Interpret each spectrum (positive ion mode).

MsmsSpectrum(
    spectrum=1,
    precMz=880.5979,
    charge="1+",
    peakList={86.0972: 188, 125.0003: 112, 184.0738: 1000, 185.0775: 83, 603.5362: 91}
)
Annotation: Ion formula probably C45H87NO13P+. This scan alone may not settle the call. Retention time: 12.2 min.
Peak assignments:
- 603.5362 C39H71O4+
- 184.0738 C5H15NO4P+
- 125.0003 C2H6O4P+

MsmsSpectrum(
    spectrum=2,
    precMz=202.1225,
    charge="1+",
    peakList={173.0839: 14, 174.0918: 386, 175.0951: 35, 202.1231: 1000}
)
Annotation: Tentatively 6-ethoxy-2,4-dimethylquinoline, CCOc1ccc2nc(C)cc(C)c2c1 (C13H15NO, [M+H]+). Retention time: 12.2 min.
Peak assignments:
- 202.1231 C13H16NO+ precursor
- 174.0918 C11H12NO+ (loss of C2H4)
Structure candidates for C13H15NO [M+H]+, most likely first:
- 6-ethoxy-2,4-dimethylquinoline, CCOc1ccc2nc(C)cc(C)c2c1 (0.67)
- something else (0.33)

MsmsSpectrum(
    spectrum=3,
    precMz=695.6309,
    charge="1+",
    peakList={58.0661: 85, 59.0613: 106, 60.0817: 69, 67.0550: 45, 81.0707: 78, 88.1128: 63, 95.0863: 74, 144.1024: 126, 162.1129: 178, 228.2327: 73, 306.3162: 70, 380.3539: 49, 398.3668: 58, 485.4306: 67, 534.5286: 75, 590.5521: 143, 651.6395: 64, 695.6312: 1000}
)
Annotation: Ion formula probably C42H83N2O5+. Retention time: 12.2 min.
Peak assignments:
- 695.6312 C42H83N2O5+ precursor
- 651.6395 C41H83N2O3+ (loss of CO2)
- 590.5521 C38H72NO3+
- 534.5286 C35H68NO2+
- 485.4306 C28H57N2O4+
- 398.3668 C24H48NO3+
- 380.3539 C24H46NO2+
- 306.3162 C21H40N+
- 228.2327 C14H30NO+
- 162.1129 C7H16NO3+
- 144.1024 C7H14NO2+
- 95.0863 C7H11+
- 88.1128 C5H14N+
- 81.0707 C6H9+
- 67.0550 C5H7+
- 60.0817 C3H10N+
- 59.0613 C2H7N2+
- 58.0661 C3H8N+

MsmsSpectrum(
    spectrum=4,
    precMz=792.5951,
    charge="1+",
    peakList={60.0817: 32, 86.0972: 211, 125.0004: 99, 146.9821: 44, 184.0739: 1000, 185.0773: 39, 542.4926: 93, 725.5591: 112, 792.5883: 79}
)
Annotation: Likely the lipid PC O-38:6 (C46H82NO7P, [M+H]+). Retention time: 12.2 min.
Peak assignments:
- 792.5883 C46H83NO7P+ precursor
- 184.0739 C5H15NO4P+
- 125.0004 C2H6O4P+
- 86.0972 C5H12N+

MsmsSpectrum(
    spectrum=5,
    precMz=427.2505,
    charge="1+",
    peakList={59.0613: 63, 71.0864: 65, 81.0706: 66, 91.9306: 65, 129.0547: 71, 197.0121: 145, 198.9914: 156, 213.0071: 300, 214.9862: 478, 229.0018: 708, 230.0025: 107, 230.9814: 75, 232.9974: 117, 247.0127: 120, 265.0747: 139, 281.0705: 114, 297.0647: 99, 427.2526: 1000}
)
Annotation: Fragments with one fitting formula: 81.0706 C6H9+, 71.0864 C5H11+, 59.0613 C2H7N2+. No formula scored well. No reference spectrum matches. Retention time: 12.3 min.

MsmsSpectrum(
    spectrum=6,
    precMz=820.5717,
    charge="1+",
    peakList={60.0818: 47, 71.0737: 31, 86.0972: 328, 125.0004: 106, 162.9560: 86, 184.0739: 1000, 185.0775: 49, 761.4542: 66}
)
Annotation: Ion formula probably C43H83NO11P+. Retention time: 12.3 min.
Peak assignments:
- 184.0739 C5H15NO4P+
- 125.0004 C2H6O4P+
- 86.0972 C5H12N+
- 60.0818 C3H10N+

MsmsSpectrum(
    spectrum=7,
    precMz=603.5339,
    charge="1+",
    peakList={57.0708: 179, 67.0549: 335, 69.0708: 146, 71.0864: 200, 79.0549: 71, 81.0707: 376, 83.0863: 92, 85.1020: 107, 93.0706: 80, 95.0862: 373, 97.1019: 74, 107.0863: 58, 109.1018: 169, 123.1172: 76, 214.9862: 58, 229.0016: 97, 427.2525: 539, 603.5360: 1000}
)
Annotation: Ion formula probably C39H71O4+. The call may need more than this one scan. Retention time: 12.3 min.
Peak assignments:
- 603.5360 C39H71O4+ precursor
- 123.1172 C9H15+
- 109.1018 C8H13+
- 107.0863 C8H11+
- 97.1019 C7H13+
- 95.0862 C7H11+
- 93.0706 C7H9+
- 85.1020 C6H13+
- 83.0863 C6H11+
- 81.0707 C6H9+
- 79.0549 C6H7+
- 71.0864 C5H11+
- 69.0708 C5H9+
- 67.0549 C5H7+
- 57.0708 C4H9+

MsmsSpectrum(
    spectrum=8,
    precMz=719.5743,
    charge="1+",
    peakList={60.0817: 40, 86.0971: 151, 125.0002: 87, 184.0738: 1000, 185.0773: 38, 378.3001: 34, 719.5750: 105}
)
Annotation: C39H80N2O7P+; most likely C39H79N2O7P as [M+H]+. No structure assigned. Retention time: 12.3 min.
Peak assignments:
- 719.5750 C39H80N2O7P+ precursor
- 184.0738 C5H15NO4P+
- 86.0971 C5H12N+
- 60.0817 C3H10N+

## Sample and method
Source: Homo sapiens
MS platform: Q-Exactive
Preparation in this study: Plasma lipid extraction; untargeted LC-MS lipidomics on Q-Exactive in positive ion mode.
Method: positive mode LC-MS, Q-Exactive
Material: plasma
Clinical group: normal control
Study: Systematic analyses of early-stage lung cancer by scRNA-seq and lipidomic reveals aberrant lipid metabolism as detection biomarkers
